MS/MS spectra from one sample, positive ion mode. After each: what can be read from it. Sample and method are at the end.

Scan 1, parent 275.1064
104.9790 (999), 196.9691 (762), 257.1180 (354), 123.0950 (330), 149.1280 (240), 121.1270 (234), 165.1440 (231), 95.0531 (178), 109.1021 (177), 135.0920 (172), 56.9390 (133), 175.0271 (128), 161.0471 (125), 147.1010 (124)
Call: Unassigned. RT = 35.5 min

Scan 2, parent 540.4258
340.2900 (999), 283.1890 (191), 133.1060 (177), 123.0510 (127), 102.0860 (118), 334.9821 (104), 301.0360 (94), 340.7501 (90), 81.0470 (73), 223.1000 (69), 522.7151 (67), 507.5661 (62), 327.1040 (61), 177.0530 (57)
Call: Ion formula probably C31H58NO6+. Some main peaks are unassigned, so the spectrum may be mixed. RT = 35.4 min

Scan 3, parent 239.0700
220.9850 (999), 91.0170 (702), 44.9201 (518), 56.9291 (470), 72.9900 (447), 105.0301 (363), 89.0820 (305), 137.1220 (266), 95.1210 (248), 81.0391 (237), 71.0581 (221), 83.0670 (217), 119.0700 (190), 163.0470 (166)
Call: No annotation. RT = 34.7 min

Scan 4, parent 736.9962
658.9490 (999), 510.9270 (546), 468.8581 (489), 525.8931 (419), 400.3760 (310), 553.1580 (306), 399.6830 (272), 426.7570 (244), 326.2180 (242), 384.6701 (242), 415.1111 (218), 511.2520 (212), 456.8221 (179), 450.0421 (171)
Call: Mass differences fit C6H6 to 658.9490. RT = 34.8 min

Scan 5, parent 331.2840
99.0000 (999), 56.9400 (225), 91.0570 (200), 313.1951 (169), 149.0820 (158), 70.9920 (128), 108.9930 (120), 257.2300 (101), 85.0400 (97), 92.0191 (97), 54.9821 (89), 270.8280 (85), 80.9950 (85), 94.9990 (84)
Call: Unassigned. RT = 34.7 min

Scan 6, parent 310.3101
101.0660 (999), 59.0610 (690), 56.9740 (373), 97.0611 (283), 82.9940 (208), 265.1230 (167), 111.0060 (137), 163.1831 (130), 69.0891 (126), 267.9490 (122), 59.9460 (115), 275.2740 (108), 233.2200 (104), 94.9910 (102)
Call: No annotation. RT = 35.1 min

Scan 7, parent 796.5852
184.0381 (999, C11H6NO2+), 184.9870 (132, C6H4NO4P+•), 86.0411 (42)
Call: Likely formula C45H82NO8P ([M+H]+, ion C45H83NO8P+). Likely class: Glycerophospholipids. Estimated probability 0.74. RT = 35.1 min

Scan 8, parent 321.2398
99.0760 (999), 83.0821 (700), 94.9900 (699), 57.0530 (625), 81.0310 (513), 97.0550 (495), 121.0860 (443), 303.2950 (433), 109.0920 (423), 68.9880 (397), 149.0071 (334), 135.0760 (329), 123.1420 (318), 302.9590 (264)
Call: No annotation. RT = 35.3 min

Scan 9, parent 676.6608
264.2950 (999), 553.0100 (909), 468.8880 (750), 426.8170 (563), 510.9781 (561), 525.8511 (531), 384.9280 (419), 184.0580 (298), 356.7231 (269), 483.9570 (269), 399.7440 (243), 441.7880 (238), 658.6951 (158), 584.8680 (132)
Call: Reads as inorganic or metal-containing ion. Estimated probability 0.65. RT = 34.9 min

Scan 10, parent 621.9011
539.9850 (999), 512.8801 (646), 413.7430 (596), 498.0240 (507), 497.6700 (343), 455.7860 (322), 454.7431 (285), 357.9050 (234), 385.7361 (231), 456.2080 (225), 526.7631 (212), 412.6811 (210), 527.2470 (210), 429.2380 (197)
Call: Reads as inorganic or metal-containing ion. Estimated probability 0.65. RT = 35.2 min

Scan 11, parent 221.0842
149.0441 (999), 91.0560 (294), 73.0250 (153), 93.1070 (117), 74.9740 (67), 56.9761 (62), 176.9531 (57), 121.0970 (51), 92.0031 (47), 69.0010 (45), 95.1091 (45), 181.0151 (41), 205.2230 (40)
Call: Not annotated. RT = 35.0 min

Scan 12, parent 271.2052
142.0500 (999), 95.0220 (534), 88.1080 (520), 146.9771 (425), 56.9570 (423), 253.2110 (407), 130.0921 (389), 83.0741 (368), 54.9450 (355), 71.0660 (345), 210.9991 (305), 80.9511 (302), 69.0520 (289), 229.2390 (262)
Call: Not annotated. RT = 34.9 min

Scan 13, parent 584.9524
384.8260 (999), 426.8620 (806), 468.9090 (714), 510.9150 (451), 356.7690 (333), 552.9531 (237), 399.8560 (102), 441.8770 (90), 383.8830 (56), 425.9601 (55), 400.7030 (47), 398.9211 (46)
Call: Reads as inorganic or metal-containing ion. Estimated probability 0.65. RT = 35.0 min

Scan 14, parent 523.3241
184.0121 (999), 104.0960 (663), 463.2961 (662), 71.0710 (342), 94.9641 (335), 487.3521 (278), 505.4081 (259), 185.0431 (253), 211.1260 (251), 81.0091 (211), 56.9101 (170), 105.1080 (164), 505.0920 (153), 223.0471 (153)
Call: Ion formula probably C27H48NaO8+. RT = 35.4 min

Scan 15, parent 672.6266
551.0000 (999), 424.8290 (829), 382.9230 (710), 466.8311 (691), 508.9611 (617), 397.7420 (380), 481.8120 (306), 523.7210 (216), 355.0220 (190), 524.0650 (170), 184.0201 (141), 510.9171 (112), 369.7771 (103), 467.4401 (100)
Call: Ion formula probably C42H83NNaO3+. This ion alone may not settle the call. Some main peaks are unassigned, so the spectrum may be mixed. RT = 34.8 min

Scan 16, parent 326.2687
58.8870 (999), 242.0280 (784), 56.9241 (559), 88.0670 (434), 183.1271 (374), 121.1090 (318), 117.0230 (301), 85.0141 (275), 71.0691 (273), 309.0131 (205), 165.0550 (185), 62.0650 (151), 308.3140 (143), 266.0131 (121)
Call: Unknown. RT = 34.7 min

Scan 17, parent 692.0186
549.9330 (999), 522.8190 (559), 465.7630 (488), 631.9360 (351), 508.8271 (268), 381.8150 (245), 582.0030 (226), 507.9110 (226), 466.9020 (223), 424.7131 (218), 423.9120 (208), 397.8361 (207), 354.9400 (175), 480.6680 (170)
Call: Reads as inorganic or metal-containing ion. Estimated probability 0.65. RT = 35.4 min

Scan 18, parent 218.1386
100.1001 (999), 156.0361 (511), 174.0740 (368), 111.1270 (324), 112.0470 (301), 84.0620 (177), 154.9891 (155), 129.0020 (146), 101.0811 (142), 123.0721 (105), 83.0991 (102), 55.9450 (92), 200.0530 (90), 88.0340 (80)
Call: Ion formula probably C10H20NO4+. Some main peaks are unassigned, so the spectrum may be mixed. RT = 34.8 min

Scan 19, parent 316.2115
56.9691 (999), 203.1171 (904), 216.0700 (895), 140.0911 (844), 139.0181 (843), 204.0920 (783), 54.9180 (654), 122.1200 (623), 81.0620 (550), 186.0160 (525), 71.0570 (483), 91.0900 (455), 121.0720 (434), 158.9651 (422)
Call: Unassigned. RT = 34.8 min

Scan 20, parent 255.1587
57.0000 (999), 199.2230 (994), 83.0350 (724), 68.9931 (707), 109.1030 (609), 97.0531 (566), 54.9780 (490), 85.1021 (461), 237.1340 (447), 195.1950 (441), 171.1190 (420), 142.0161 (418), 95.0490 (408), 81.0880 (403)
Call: Not annotated. RT = 35.5 min

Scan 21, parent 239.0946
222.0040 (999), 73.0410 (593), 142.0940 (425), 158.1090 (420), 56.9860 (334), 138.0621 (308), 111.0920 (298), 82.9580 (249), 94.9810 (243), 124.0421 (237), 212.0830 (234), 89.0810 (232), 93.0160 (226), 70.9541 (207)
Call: Mass differences fit HCN to 212.0830. RT = 35.4 min

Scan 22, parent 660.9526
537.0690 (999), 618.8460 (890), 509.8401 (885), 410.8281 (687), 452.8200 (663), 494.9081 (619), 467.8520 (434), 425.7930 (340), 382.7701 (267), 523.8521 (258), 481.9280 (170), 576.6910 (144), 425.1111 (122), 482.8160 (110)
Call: Reads as inorganic or metal-containing ion. Estimated probability 0.65. RT = 35.1 min

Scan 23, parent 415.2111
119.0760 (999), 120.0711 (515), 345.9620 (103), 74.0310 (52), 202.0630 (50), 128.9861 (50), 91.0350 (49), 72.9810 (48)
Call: Ion formula probably C24H31O6+. This ion alone may not settle the call. Some main peaks are unassigned, so the spectrum may be mixed. RT = 35.2 min

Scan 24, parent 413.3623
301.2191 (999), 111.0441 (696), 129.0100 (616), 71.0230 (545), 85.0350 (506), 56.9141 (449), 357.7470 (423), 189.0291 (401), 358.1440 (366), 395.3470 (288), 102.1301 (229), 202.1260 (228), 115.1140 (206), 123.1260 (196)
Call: Ion formula probably C25H49O4+. Some main peaks are unassigned, so the spectrum may be mixed. RT = 34.7 min

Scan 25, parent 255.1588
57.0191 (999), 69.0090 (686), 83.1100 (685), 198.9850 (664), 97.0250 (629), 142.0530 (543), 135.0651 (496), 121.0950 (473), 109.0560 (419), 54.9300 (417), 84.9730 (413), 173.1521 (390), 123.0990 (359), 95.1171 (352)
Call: Unknown. RT = 35.0 min

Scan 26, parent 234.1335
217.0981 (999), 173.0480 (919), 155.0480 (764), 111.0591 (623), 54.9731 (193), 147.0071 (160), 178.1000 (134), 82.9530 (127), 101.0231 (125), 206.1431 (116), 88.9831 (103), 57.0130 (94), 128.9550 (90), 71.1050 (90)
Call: Ion formula probably C10H20NO5+. Some main peaks are unassigned, so the spectrum may be mixed. RT = 34.8 min

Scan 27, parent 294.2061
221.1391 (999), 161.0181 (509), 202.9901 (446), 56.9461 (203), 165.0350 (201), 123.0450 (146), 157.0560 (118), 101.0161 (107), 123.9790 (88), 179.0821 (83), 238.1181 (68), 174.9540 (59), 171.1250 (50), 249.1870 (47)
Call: Ion formula probably C17H28NO3+. Some main peaks are unassigned, so the spectrum may be mixed. RT = 34.8 min

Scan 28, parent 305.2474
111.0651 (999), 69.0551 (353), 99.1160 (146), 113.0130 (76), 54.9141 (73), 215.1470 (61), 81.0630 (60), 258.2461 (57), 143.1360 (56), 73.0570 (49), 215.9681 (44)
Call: Ion formula probably C20H33O2+. Some main peaks are unassigned, so the spectrum may be mixed. RT = 34.9 min

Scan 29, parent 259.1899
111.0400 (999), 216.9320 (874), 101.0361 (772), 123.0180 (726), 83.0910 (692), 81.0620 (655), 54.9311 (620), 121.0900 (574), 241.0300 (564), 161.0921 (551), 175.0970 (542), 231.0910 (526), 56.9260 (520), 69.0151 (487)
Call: No annotation. RT = 34.9 min

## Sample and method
Organism or sample type: Homo sapiens
Mass spectrometer: Orbitrap Eclipse
Study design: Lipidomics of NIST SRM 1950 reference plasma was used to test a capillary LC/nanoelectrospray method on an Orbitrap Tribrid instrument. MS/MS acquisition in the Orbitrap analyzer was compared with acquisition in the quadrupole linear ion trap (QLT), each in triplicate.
Method: MS/MS in quadrupole linear ion trap
Material: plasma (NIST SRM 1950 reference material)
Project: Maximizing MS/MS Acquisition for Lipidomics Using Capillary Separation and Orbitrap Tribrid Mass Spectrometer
Keywords: lipidomics, nanoLC, tribrid instrument
Repository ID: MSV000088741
